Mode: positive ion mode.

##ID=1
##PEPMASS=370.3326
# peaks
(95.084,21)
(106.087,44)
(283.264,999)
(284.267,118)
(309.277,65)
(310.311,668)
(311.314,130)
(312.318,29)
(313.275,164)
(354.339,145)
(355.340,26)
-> Ion C22H44NO3+, likely [M+H]+ of C22H43NO3; structure open. RT = 8.1 min.
Peaks: 313.275: C19H37O3+ (loss of C3H7N); 310.311: C20H40NO+ (loss of C2H4O2); 309.277: C20H37O2+ (loss of C2H7NO); 283.264: C18H35O2+ (loss of C4H9NO); 106.087: C4H12NO2+
Possible structures for C22H43NO3 [M+H]+ (probability): 7% 2-(octadecanoylamino)ethyl acetate, CCCCCCCCCCCCCCCCCC(=O)NCCOC(C)=O; 93% something else

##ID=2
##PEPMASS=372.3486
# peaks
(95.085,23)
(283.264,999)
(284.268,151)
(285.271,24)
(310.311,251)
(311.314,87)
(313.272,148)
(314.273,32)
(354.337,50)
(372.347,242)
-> Ion C22H46NO3+, likely [M+H]+ of C22H45NO3; structure open. RT = 8.2 min.
Peaks: 372.347: precursor; 354.337: C22H44NO2+ (loss of H2O); 313.272: C19H37O3+ (loss of C3H9N); 310.311: C20H40NO+ (loss of C2H6O2); 283.264: C18H35O2+ (loss of C4H11NO)
Possible structures for C22H46NO3 [M]+ (probability): 11% 2-hexadecanoyloxyethyl-(2-hydroxyethyl)-dimethylazanium, CCCCCCCCCCCCCCCC(=O)OCC[N+](C)(C)CCO; 89% something else

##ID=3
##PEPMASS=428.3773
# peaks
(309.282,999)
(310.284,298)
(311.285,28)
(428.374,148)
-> [M]+ of C25H50NO4; a weak lead is CCCCCCCCC=CCCCCCCCC(=O)OCC[N+](C)(CCO)CCO or something close to it. RT = 8.2 min.
Peaks: 428.374: precursor; 309.282: C20H37O2+
Possible structures for C25H50NO4 [M]+ (probability): 59% CCCCCCCCC=CCCCCCCCC(=O)OCC[N+](C)(CCO)CCO; 41% something else

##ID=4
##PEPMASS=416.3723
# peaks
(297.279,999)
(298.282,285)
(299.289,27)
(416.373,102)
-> Ion formula probably C24H50NO4+. RT = 8.3 min.
Peaks: 416.373: precursor; 297.279: C19H37O2+
Possible structures for C24H50NO4 [M]+ (probability): 11% CCCCCCCCCCCCCCCCC(=O)OCC[N+](C)(CCO)CCO (in silico); 89% something else

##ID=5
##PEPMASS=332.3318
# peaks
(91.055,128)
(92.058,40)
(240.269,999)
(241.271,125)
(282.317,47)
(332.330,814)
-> [M]+ of C23H42N; a weak lead is Benzyl-dimethyl-tetradecylammonium, CCCCCCCCCCCCCC[N+](C)(C)Cc1ccccc1 or something close to it. RT = 8.3 min.
Peaks: 332.330: precursor; 282.317: C19H40N+ (loss of C4H2); 240.269: C16H34N+ (loss of C7H8); 91.055: C7H7+
Possible structures (probability): 36% Benzyl-dimethyl-tetradecylammonium, CCCCCCCCCCCCCC[N+](C)(C)Cc1ccccc1 as [M]+; 3% N-benzylhexadecan-1-amine, CCCCCCCCCCCCCCCCNCc1ccccc1 as [M+H]+; 61% something else

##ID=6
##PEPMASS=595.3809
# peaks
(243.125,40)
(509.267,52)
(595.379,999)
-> Ion formula probably C33H55O9+. A better scan would help confirm this. RT = 8.3 min

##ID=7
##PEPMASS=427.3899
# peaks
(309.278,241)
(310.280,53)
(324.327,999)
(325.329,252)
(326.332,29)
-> [M+H]+ of C25H50N2O3; a weak lead is carboxymethyl-dimethyl-[3-(octadecanoylamino)propyl]azanium, CCCCCCCCCCCCCCCCCC(=O)NCCC[N+](C)(C)CC(=O)[O-] or something close to it. RT = 8.5 min.
Peaks: 324.327: C21H42NO+; 309.278: C20H37O2+
Possible structures for C25H50N2O3 [M+H]+ (probability): 67% carboxymethyl-dimethyl-[3-(octadecanoylamino)propyl]azanium, CCCCCCCCCCCCCCCCCC(=O)NCCC[N+](C)(C)CC(=O)[O-]; 6% CC(C)CCCCCCCCCCCCCCC(=O)NCCC[N+](C)(C)CC(=O)[O-]; 27% something else

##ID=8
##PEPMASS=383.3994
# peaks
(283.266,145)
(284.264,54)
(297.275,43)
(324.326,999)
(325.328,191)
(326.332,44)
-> [M]+ of C24H51N2O; a weak lead is trimethyl-[3-(octadecanoylamino)propyl]azanium, CCCCCCCCCCCCCCCCCC(=O)NCCC[N+](C)(C)C or something close to it. Class: Fatty Acyls. RT = 8.5 min.
Peaks: 324.326: C21H42NO+ (loss of C3H9N)
Possible structures for C24H51N2O [M]+ (probability): 42% trimethyl-[3-(octadecanoylamino)propyl]azanium, CCCCCCCCCCCCCCCCCC(=O)NCCC[N+](C)(C)C; 4% trimethyl-[2-[methyl(octadecanoyl)amino]ethyl]azanium, CCCCCCCCCCCCCCCCCC(=O)N(C)CC[N+](C)(C)C; 54% something else

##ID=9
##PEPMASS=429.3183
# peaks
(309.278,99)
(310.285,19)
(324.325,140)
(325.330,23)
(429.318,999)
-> Ion formula C22H46NaO6+; adduct and structure open. This ion alone may not settle the call. RT = 8.6 min

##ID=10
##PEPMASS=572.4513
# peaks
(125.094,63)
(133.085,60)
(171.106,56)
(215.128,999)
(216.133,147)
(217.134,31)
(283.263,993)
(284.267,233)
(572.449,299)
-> Ion formula probably C32H62NO7+. RT = 8.6 min.
Peaks: 572.449: precursor; 283.263: C18H35O2+; 215.128: C11H19O4+; 125.094: C8H13O+
Possible structures for C32H62NO7 [M]+ (probability): 14% CCCCCCCCCCCCCCCC(=O)OCC[N+](C)(CCO)CCOC(=O)CCCCCCCC(=O)O (in silico); 86% something else

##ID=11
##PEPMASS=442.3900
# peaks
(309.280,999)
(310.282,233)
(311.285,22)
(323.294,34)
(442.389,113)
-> Ion formula probably C26H52NO4+. A better scan would help confirm this. RT = 8.6 min.
Peaks: 442.389: precursor; 309.280: C20H37O2+

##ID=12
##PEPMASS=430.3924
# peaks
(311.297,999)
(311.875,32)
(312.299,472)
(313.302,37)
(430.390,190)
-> [M]+ of C25H52NO4; a weak lead is bis(2-hydroxyethyl)-methyl-(2-octadecanoyloxyethyl)azanium, CCCCCCCCCCCCCCCCCC(=O)OCC[N+](C)(CCO)CCO or something close to it. RT = 8.7 min.
Peaks: 430.390: precursor; 311.297: C20H39O2+
Possible structures (probability): 62% bis(2-hydroxyethyl)-methyl-(2-octadecanoyloxyethyl)azanium, CCCCCCCCCCCCCCCCCC(=O)OCC[N+](C)(CCO)CCO as [M]+; 4% 2-(2-prop-2-enoxyethoxy)ethyl octadecanoate, C=CCOCCOCCOC(=O)CCCCCCCCCCCCCCCCC as [M+NH4]+; 3% 2-[2-[2-(methylamino)ethoxy]ethoxy]ethyl octadecanoate, CCCCCCCCCCCCCCCCCC(=O)OCCOCCOCCNC as [M+H]+; 31% something else

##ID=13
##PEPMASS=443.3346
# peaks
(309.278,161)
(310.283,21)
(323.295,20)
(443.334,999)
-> Ion C23H48NaO6+, likely [M+Na]+ of C23H48O6; structure open. Class: Organooxygen compounds. This ion alone may not settle the call. RT = 8.8 min

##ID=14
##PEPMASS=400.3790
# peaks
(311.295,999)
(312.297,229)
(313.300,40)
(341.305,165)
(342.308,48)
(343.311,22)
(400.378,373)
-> Ion C24H50NO3+, likely [M]+ of C24H50NO3; structure open. RT = 9.0 min.
Peaks: 400.378: precursor; 341.305: C21H41O3+ (loss of C3H9N); 311.295: C20H39O2+ (loss of C4H11NO)

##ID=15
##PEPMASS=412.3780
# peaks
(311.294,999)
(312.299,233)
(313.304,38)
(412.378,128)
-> Ion formula probably C25H50NO3+. RT = 9.2 min.
Peaks: 412.378: precursor; 311.294: C20H39O2+
Possible structures for C25H50NO3 [M]+ (probability): 24% 2-(4-methylmorpholin-4-ium-4-yl)ethyl octadecanoate, CCCCCCCCCCCCCCCCCC(=O)OCC[N+]1(C)CCOCC1; 76% something else

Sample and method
Study organism: Homo sapiens
Mass spectrometer: maXis
Material: child mattress dust
Health: asthma
Dataset: Mattress Dust
